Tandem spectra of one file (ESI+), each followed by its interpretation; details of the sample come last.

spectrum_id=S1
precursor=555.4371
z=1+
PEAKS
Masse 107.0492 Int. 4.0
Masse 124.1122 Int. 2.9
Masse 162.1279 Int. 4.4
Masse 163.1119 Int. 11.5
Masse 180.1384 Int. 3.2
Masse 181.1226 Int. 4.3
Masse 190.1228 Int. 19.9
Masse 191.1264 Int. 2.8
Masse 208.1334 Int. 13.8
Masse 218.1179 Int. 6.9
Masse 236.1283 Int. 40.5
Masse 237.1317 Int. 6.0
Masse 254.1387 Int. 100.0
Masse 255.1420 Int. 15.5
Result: Ion formula probably C31H59N2O6+. Eluted at 5.9 min.
Fragment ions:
- m/z 162.1279 C11H16N+
- m/z 163.1119 C11H15O+
- m/z 181.1226 C11H17O2+
- m/z 190.1228 C12H16NO+
- m/z 208.1334 C12H18NO2+
- m/z 218.1179 C13H16NO2+
- m/z 236.1283 C13H18NO3+
- m/z 254.1387 C13H20NO4+

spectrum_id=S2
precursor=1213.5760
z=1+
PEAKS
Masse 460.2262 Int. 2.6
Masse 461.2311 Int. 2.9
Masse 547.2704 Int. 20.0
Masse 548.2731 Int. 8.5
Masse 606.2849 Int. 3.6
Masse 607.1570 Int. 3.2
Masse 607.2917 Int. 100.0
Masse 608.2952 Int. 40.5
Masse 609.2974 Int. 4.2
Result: Ion formula probably C72H77N8O10+. Some main peaks are unassigned, so the spectrum may be mixed. Eluted at 5.9 min.

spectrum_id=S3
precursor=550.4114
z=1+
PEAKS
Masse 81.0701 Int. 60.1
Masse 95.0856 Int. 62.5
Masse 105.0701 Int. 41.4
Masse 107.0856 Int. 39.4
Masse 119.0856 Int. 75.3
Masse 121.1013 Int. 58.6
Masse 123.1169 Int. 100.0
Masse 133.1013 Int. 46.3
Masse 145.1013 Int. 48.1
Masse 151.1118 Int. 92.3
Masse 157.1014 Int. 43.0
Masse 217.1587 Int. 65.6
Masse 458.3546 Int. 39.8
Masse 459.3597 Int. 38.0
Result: Tentatively alisol A 24-acetate, CC(=O)OC(C(O)CC(C)C1=C2CC(O)C3C4(C)CCC(=O)C(C)(C)C4CCC3(C)C2(C)CC1)C(C)(C)O or a related isomer (C32H52O6, [M+NH4]+). Eluted at 5.9 min.
Ranked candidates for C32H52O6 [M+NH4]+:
- alisol A 24-acetate, CC(=O)OC(C(O)CC(C)C1=C2CC(O)C3C4(C)CCC(=O)C(C)(C)C4CCC3(C)C2(C)CC1)C(C)(C)O (0.19)
- something else (0.81)
Fragment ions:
- m/z 81.0701 C6H9+
- m/z 95.0856 C7H11+
- m/z 105.0701 C8H9+
- m/z 107.0856 C8H11+
- m/z 119.0856 C9H11+
- m/z 121.1013 C9H13+
- m/z 123.1169 C9H15+
- m/z 133.1013 C10H13+
- m/z 145.1013 C11H13+
- m/z 151.1118 C10H15O+
- m/z 157.1014 C12H13+
- m/z 217.1587 C15H21O+

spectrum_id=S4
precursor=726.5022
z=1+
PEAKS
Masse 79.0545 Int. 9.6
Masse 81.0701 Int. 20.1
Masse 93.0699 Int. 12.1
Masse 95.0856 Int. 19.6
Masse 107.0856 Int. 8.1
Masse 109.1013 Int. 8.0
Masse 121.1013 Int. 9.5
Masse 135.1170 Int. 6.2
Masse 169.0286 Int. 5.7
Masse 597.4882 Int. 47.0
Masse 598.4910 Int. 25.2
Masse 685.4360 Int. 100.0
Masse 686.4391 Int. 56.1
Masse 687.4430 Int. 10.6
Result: Ion formula probably C40H73NO8P+. Some main peaks are unassigned, so the spectrum may be mixed. Eluted at 5.9 min.

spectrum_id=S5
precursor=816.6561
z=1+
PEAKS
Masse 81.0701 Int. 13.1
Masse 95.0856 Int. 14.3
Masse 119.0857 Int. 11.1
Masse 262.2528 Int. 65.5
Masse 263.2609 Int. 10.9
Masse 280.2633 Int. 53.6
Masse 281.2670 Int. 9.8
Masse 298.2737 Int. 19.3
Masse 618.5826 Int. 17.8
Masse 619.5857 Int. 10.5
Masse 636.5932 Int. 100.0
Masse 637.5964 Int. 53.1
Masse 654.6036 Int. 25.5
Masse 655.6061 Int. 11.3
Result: Tentatively the lipid HexCer 40:1;O4 (C46H89NO10, [M+H]+). Eluted at 6.0 min.
Fragment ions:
- m/z 81.0701 C6H9+
- m/z 95.0856 C7H11+
- m/z 119.0857 C9H11+
- m/z 262.2528 C18H32N+
- m/z 280.2633 C18H34NO+
- m/z 298.2737 C18H36NO2+
- m/z 618.5826 C40H76NO3+
- m/z 619.5857 C44H75O+
- m/z 636.5932 C40H78NO4+
- m/z 637.5964 C44H77O2+
- m/z 654.6036 C40H80NO5+

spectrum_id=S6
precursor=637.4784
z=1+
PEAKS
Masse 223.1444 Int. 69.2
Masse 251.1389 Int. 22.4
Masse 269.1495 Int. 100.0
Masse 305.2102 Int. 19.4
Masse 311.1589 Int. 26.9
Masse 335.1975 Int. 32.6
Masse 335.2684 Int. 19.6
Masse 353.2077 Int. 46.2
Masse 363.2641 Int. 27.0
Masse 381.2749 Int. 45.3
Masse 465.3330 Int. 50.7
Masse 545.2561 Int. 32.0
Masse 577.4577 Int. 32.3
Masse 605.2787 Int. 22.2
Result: Losses from the precursor: C2H4O2 to 577.4577. Candidate ion formulas, none certain: C36H65N2O7+ (79% of fragment height). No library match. Eluted at 6.0 min.

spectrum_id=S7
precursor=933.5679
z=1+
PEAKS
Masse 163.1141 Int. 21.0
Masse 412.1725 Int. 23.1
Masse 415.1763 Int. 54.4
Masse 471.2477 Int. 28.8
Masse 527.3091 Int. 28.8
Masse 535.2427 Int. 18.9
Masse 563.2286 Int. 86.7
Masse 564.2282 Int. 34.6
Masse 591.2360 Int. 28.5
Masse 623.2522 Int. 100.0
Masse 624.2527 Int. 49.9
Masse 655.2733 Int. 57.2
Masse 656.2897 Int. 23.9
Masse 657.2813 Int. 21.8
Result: No formula scored well. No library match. Eluted at 6.0 min.

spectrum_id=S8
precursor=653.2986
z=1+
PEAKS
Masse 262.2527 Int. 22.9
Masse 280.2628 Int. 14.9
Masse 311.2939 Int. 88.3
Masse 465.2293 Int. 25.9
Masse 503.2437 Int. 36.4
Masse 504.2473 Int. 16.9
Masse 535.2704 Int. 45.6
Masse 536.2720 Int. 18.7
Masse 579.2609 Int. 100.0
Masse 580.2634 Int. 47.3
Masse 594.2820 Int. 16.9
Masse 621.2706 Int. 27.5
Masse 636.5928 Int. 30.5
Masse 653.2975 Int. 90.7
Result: Ion formula probably C37H41N4O7+. Eluted at 6.0 min.
Ranked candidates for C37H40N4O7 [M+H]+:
- C=Cc1c2[nH]c(c1C)C=C1N=C(C(=C(O)C(=O)OC)C3=NC(=CC4=NC(=C2)C(C)=C4CC)C(C)=C3C(=O)OC)C(CCC(=O)OC)C1C (0.20)
- C=CC1=C(C)C2=NC1=CC1=NC(=C(CC)C1=CO)C=C1N=C(C(CC(=O)OC)=C3NC(=C2)C(C)C3CCC(=O)OC)C(C(=O)OC)=C1C (0.04)
- C=Cc1c(C)c2cc3nc(c4c5nc(cc6[nH]c(cc1[nH]2)c(C)c6CC)C(C)=C5C(=O)OC4(OC)C(=O)OC)C(CCC(=O)OC)C3C (0.04)
- something else (0.72)
Fragment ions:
- m/z 579.2609 C34H35N4O5+ (loss of C3H6O2)
- m/z 621.2706 C36H37N4O6+ (loss of CH4O)
- m/z 653.2975 C37H41N4O7+ precursor

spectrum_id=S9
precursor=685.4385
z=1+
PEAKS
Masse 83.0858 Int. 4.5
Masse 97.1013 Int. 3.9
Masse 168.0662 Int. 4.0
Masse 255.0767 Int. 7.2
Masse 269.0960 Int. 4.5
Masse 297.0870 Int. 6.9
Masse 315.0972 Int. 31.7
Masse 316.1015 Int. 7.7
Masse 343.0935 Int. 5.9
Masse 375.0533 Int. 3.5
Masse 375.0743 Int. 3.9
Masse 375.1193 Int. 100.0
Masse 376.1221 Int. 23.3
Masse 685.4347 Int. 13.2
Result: Ion formula probably C42H63NaO4P+. Another ion of the same compound would help confirm this. Eluted at 6.0 min.

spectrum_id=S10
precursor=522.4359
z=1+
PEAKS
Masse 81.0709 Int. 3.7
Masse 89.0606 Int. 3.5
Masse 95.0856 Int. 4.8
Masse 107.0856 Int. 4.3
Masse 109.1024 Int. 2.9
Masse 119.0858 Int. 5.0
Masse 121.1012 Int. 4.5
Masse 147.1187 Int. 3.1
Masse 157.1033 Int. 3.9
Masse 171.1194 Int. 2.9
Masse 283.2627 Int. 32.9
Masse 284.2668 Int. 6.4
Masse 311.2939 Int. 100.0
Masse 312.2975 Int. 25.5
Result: Ion formula C28H60NO7+; adduct and structure open. A better scan would help confirm this. Some main peaks are unassigned, so the spectrum may be mixed. Eluted at 6.0 min.

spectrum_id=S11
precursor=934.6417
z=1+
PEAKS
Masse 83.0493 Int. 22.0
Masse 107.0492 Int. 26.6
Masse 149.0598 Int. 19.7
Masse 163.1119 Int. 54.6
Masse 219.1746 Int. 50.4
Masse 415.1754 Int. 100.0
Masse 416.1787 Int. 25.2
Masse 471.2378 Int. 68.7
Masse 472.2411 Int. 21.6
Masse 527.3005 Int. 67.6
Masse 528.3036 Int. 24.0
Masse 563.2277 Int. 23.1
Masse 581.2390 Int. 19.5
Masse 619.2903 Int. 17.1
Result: [M+NH4]+ of C56H84O10, probably CC(C)(C)c1cc(CCC(=O)OCC(CO)(COC(=O)CCc2cc(C(C)(C)C)c(O)c(C(C)(C)C)c2)COC(=O)CCc2cc(C(C)(C)C)c(O)c(C(C)(C)C)c2)cc(C(C)(C)C)c1O. Eluted at 6.0 min.
Ranked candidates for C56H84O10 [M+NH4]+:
- CC(C)(C)c1cc(CCC(=O)OCC(CO)(COC(=O)CCc2cc(C(C)(C)C)c(O)c(C(C)(C)C)c2)COC(=O)CCc2cc(C(C)(C)C)c(O)c(C(C)(C)C)c2)cc(C(C)(C)C)c1O (0.75)
- something else (0.25)
Fragment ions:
- m/z 83.0493 C5H7O+
- m/z 107.0492 C7H7O+ hydroxybenzyl
- m/z 149.0598 C9H9O2+
- m/z 163.1119 C11H15O+
- m/z 219.1746 C15H23O+ (piece *Cc1cc(C(C)(C)C)c(O)c(C(C)(C)C)c1)
- m/z 415.1754 C23H27O7+
- m/z 471.2378 C27H35O7+
- m/z 527.3005 C31H43O7+
- m/z 581.2390 C32H37O10+

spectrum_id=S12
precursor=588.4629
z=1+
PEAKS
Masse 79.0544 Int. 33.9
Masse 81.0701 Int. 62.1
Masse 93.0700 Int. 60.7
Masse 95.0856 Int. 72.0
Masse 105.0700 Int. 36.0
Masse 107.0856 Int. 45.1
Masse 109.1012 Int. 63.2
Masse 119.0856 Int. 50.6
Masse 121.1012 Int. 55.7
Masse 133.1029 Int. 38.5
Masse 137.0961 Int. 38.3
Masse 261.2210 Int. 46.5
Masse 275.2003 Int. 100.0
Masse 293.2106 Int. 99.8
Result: Ion formula probably C36H62NO5+. Eluted at 6.0 min.
Fragment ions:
- m/z 79.0544 C6H7+
- m/z 81.0701 C6H9+
- m/z 93.0700 C7H9+
- m/z 95.0856 C7H11+
- m/z 105.0700 C8H9+
- m/z 107.0856 C8H11+
- m/z 109.1012 C8H13+
- m/z 119.0856 C9H11+
- m/z 121.1012 C9H13+
- m/z 137.0961 C9H13O+
- m/z 261.2210 C18H29O+
- m/z 275.2003 C18H27O2+
- m/z 293.2106 C18H29O3+

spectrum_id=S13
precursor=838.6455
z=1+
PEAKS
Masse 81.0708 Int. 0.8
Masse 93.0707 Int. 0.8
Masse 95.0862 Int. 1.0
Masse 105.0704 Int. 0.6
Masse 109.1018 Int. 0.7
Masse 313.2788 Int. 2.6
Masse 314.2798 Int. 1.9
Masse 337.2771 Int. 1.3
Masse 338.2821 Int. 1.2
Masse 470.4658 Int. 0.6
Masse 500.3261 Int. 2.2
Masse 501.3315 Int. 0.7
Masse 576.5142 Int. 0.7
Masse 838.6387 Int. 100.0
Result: Small ions: 109.1018 C8H13+, 105.0704 C8H9+, 95.0862 C7H11+, 93.0707 C7H9+, 81.0708 C6H9+. No formula scored well. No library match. Eluted at 6.1 min.

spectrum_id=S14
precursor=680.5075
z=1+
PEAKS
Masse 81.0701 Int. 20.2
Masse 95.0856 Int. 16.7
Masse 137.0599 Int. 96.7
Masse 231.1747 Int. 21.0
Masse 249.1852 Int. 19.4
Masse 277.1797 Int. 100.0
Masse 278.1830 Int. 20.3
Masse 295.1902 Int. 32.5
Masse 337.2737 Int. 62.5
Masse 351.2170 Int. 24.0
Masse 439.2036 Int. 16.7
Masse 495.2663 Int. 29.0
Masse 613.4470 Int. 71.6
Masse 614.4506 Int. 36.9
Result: C39H70NO8+; most likely C39H66O8 as [M+NH4]+. No structure assigned. Eluted at 6.1 min.
Fragment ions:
- m/z 81.0701 C6H9+
- m/z 95.0856 C7H11+
- m/z 137.0599 C8H9O2+
- m/z 231.1747 C16H23O+
- m/z 249.1852 C16H25O2+
- m/z 277.1797 C17H25O3+
- m/z 295.1902 C17H27O4+
- m/z 337.2737 C21H37O3+
- m/z 351.2170 C20H31O5+
- m/z 613.4470 C38H61O6+ (loss of CH9NO2)
- m/z 614.4506 C38H62O6+•

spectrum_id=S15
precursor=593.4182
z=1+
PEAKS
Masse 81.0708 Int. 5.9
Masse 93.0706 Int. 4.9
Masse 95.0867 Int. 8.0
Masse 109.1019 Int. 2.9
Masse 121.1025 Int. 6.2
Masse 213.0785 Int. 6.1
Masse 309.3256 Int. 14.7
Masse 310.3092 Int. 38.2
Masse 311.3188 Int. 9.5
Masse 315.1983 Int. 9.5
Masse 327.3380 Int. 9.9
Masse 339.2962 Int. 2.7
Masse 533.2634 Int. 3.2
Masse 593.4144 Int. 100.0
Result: Small ions: 109.1019 C8H13+, 93.0706 C7H9+, 81.0708 C6H9+. No formula scored well. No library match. Eluted at 6.1 min.

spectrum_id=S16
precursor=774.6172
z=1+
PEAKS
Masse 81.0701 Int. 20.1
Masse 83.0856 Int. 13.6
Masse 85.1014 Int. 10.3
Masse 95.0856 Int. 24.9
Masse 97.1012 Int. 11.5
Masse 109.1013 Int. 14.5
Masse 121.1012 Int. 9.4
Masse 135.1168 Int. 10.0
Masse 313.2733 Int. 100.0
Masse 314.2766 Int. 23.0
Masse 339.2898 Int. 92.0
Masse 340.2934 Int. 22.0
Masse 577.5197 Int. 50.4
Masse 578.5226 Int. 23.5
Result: Small ions: 135.1168 C10H15+, 121.1012 C9H13+, 109.1013 C8H13+, 97.1012 C7H13+, 95.0856 C7H11+, 85.1014 C6H13+, 83.0856 C6H11+, 81.0701 C6H9+. No formula scored well. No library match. Eluted at 6.1 min.

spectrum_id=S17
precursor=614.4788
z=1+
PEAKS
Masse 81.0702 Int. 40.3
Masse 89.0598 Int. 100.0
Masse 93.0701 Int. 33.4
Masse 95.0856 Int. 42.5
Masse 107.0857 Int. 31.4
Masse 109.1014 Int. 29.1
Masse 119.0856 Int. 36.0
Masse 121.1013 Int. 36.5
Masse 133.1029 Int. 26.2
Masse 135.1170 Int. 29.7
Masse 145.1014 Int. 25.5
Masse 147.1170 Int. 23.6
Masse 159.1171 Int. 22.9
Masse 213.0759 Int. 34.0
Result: Candidate ion formulas, none certain: C38H64NO5+ (92% of fragment height). If right, neutral C38H60O5, [M+NH4]+. If C38H64NO5+: fragment formulas: 213.0759 C10H13O5+, 159.1171 C12H15+, 147.1170 C11H15+, 145.1014 C11H13+, 135.1170 C10H15+, 121.1013 C9H13+, 119.0856 C9H11+, 109.1014 C8H13+, 107.0857 C8H11+, 95.0856 C7H11+, 93.0701 C7H9+, 81.0702 C6H9+. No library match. Eluted at 6.1 min.

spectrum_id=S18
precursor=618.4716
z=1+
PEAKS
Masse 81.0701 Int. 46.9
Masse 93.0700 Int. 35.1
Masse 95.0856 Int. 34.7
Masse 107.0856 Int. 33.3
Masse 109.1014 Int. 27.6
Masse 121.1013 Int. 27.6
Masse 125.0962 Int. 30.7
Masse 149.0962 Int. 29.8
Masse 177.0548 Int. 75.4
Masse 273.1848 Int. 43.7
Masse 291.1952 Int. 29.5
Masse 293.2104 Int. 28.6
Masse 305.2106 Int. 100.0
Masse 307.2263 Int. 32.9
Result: Small ions: 121.1013 C9H13+, 109.1014 C8H13+, 107.0856 C8H11+, 95.0856 C7H11+, 93.0700 C7H9+, 81.0701 C6H9+. No formula scored well. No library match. Eluted at 6.1 min.

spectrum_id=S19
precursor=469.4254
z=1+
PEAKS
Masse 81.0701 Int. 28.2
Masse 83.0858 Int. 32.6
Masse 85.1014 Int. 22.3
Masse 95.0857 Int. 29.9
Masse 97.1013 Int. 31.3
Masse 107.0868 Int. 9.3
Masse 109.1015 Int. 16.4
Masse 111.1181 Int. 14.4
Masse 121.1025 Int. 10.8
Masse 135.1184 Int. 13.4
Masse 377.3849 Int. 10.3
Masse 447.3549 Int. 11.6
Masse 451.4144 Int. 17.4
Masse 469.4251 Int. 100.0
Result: Tentatively the lipid MG 26:1 (C29H56O4, [M+H]+). Eluted at 6.1 min.
Fragment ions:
- m/z 81.0701 C6H9+
- m/z 83.0858 C6H11+
- m/z 85.1014 C6H13+
- m/z 95.0857 C7H11+
- m/z 97.1013 C7H13+
- m/z 109.1015 C8H13+
- m/z 451.4144 C29H55O3+ (loss of H2O)
- m/z 469.4251 C29H57O4+ precursor

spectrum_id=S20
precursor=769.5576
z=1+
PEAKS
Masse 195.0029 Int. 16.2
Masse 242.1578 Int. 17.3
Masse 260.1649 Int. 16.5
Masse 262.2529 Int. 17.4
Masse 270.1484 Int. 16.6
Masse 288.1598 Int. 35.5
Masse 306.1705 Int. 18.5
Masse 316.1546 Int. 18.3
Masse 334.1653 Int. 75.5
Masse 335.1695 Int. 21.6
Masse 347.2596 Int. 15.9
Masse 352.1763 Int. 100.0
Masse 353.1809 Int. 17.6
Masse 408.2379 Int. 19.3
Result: No formula scored well. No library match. Eluted at 6.1 min.

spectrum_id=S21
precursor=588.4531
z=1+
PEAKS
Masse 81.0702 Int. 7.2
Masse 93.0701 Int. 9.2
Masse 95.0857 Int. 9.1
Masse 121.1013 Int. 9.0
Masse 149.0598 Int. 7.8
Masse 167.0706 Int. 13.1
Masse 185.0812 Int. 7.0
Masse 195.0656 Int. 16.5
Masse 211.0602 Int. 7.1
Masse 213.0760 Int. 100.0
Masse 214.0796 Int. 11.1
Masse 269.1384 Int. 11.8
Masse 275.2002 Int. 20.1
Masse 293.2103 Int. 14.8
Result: Small ions: 121.1013 C9H13+, 95.0857 C7H11+, 93.0701 C7H9+, 81.0702 C6H9+. No formula scored well. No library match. Eluted at 6.1 min.

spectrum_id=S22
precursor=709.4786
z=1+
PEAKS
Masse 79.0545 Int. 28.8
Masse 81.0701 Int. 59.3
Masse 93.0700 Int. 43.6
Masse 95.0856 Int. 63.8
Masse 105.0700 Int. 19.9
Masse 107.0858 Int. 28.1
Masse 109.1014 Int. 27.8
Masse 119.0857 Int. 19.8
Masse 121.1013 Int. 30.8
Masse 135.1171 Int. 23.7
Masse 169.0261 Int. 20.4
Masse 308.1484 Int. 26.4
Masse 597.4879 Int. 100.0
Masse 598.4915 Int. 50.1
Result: Tentatively CCC=CCC=CCC=CCCCCCCCC(=O)OC(COC(=O)CCCCCCCC=CCC=CCCCCC)COP(=O)(O)OC or a related isomer (C40H69O8P, [M+H]+). Eluted at 6.1 min.
Ranked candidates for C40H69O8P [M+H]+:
- CCC=CCC=CCC=CCCCCCCCC(=O)OC(COC(=O)CCCCCCCC=CCC=CCCCCC)COP(=O)(O)OC (0.55)
- something else (0.45)
Fragment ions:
- m/z 79.0545 C6H7+
- m/z 81.0701 C6H9+
- m/z 93.0700 C7H9+
- m/z 95.0856 C7H11+
- m/z 105.0700 C8H9+
- m/z 107.0858 C8H11+
- m/z 109.1014 C8H13+
- m/z 119.0857 C9H11+
- m/z 121.1013 C9H13+
- m/z 135.1171 C10H15+
- m/z 169.0261 C4H10O5P+
- m/z 597.4879 C39H65O4+

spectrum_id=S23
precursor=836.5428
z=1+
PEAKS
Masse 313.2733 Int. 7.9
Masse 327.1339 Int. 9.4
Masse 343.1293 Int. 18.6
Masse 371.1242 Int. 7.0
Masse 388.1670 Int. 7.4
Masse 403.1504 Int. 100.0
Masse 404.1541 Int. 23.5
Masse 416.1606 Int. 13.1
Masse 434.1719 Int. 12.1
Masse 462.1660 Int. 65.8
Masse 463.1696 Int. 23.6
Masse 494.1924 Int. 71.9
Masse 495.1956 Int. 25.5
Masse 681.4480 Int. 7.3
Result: Ion formula probably C46H79NO10P+. This spectrum alone may not be enough to confirm it. Eluted at 6.2 min.
Fragment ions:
- m/z 313.2733 C19H37O3+
- m/z 327.1339 C16H24O5P+
- m/z 343.1293 C16H24O6P+
- m/z 371.1242 C17H24O7P+
- m/z 388.1670 C21H27NO4P+
- m/z 416.1606 C22H27NO5P+
- m/z 434.1719 C22H29NO6P+
- m/z 462.1660 C20H31O10P+•
- m/z 494.1924 C24H33NO8P+
- m/z 681.4480 C38H66O8P+

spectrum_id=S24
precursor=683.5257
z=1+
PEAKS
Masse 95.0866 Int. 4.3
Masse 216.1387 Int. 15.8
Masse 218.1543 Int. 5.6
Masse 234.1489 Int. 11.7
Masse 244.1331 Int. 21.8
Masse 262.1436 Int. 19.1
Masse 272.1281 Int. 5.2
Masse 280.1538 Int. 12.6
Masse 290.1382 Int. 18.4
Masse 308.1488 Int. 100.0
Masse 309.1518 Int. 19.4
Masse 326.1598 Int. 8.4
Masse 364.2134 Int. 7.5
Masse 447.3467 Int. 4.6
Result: Ion formula probably C38H71N2O8+. Eluted at 6.2 min.
Fragment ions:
- m/z 95.0866 C7H11+
- m/z 216.1387 C14H18NO+
- m/z 218.1543 C14H20NO+
- m/z 234.1489 C14H20NO2+
- m/z 244.1331 C15H18NO2+
- m/z 262.1436 C15H20NO3+
- m/z 272.1281 C16H18NO3+
- m/z 280.1538 C15H22NO4+
- m/z 290.1382 C16H20NO4+
- m/z 308.1488 C16H22NO5+
- m/z 326.1598 C16H24NO6+
- m/z 364.2134 C20H30NO5+
- m/z 447.3467 C28H47O4+

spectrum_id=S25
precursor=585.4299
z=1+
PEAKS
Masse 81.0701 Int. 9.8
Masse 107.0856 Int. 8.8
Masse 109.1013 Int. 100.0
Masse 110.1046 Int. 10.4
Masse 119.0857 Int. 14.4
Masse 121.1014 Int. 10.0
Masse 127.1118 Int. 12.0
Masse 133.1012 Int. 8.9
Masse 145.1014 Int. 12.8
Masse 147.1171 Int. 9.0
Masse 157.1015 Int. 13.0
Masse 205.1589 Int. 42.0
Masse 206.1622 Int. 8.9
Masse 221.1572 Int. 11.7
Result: C40H57O3+; most likely C40H56O3 as [M+H]+. No structure assigned. Class: Prenol lipids. Eluted at 6.2 min.
Ranked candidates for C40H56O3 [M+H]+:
- CC(=O)CCCC(C)(C)C(=O)C=CC(C)=CC=CC(C)=CC=CC=C(C)C=CC=C(C)C=CC12OC1(C)CCCC2(C)C (0.08)
- CC(C#CC1=C(C)CC(O)CC1(C)C)=CCCC(C)=CC=CC=C(C)C=CC=C(C)C=CC12OC1(C)CC(O)CC2(C)C (0.07)
- capsanthin, CC(C=CC=C(C)C=CC(=O)C1(C)CC(O)CC1(C)C)=CC=CC=C(C)C=CC=C(C)C=CC1=C(C)CC(O)CC1(C)C (0.05)
- something else (0.80)
Fragment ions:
- m/z 81.0701 C6H9+
- m/z 107.0856 C8H11+
- m/z 109.1013 C8H13+
- m/z 119.0857 C9H11+
- m/z 121.1014 C9H13+
- m/z 127.1118 C8H15O+
- m/z 133.1012 C10H13+
- m/z 145.1014 C11H13+
- m/z 147.1171 C11H15+
- m/z 157.1015 C12H13+
- m/z 205.1589 C14H21O+

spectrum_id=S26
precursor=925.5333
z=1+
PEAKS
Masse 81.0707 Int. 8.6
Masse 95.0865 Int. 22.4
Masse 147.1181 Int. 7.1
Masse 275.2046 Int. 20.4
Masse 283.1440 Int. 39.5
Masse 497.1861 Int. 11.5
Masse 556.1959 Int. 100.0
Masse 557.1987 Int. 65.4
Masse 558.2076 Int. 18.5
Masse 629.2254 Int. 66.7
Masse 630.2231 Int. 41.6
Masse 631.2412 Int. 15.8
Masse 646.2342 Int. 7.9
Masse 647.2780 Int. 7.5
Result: Small ions: 95.0865 C7H11+, 81.0707 C6H9+. No formula scored well. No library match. Eluted at 6.2 min.

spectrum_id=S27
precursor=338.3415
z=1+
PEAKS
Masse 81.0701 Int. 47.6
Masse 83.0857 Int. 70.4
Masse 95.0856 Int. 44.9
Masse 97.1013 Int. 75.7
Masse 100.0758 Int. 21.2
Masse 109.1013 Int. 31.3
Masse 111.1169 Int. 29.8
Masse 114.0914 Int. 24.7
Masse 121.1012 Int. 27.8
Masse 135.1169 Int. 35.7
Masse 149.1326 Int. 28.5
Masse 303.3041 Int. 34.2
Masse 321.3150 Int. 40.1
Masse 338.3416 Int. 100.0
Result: C22H44NO+; most likely C22H43NO as [M+H]+. No structure assigned. Class: Fatty Acyls. Eluted at 6.2 min.
Fragment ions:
- m/z 81.0701 C6H9+
- m/z 83.0857 C6H11+
- m/z 95.0856 C7H11+
- m/z 97.1013 C7H13+
- m/z 100.0758 C5H10NO+
- m/z 109.1013 C8H13+
- m/z 111.1169 C8H15+
- m/z 114.0914 C6H12NO+
- m/z 121.1012 C9H13+
- m/z 135.1169 C10H15+
- m/z 149.1326 C11H17+
- m/z 303.3041 C22H39+ (loss of H2O + NH3)
- m/z 321.3150 C22H41O+ (loss of NH3)
- m/z 338.3416 C22H44NO+ precursor

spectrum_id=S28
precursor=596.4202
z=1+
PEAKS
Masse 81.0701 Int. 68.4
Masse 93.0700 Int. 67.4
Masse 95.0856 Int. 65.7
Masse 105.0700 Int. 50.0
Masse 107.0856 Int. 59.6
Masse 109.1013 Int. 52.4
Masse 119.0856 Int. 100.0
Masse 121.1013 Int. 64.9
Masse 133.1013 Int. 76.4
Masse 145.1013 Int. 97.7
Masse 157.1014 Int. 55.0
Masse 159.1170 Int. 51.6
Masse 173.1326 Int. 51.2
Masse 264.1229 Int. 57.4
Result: Small ions: 173.1326 C13H17+, 159.1170 C12H15+, 157.1014 C12H13+, 145.1013 C11H13+, 133.1013 C10H13+, 121.1013 C9H13+, 119.0856 C9H11+, 109.1013 C8H13+, 107.0856 C8H11+, 105.0700 C8H9+, 95.0856 C7H11+, 93.0700 C7H9+, 81.0701 C6H9+. No formula scored well. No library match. Eluted at 6.2 min.

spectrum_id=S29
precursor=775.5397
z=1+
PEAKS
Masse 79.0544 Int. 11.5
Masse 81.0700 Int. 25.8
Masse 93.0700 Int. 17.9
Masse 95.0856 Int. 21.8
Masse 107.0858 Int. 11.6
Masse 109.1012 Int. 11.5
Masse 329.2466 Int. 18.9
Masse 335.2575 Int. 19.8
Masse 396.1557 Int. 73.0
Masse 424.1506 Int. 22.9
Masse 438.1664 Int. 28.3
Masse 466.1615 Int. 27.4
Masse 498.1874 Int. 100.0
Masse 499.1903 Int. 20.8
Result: Small ions: 109.1012 C8H13+, 107.0858 C8H11+, 95.0856 C7H11+, 93.0700 C7H9+, 81.0700 C6H9+, 79.0544 C6H7+. No formula scored well. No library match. Eluted at 6.2 min.

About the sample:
Species: Zea mays
Instrument: Q-Exactive
Preparation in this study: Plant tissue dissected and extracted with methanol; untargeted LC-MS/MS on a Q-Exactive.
Material: corn plant tissue
Treatment: untreated control
Extract: methanol
Study: Corn-Bacillus Interaction V
